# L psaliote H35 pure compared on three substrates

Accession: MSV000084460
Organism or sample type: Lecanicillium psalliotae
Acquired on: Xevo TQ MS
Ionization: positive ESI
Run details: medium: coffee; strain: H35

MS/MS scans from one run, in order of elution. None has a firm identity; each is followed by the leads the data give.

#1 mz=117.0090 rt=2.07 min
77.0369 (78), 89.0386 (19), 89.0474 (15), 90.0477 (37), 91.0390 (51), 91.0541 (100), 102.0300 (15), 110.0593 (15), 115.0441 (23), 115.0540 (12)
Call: No confident match or formula.

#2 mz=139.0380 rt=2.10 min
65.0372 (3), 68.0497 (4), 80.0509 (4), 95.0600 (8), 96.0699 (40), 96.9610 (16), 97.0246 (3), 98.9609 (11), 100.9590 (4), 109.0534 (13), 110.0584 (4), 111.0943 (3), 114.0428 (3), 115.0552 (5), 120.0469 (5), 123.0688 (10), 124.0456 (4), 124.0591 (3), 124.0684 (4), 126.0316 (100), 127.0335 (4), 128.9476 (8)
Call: No annotation.

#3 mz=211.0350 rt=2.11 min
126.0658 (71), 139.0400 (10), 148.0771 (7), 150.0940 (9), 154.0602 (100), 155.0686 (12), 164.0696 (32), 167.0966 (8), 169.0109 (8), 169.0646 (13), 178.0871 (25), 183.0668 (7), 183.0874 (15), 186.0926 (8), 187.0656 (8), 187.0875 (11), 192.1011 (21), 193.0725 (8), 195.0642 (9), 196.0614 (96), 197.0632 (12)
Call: Small ions: 139.0400 C7H7O3+.
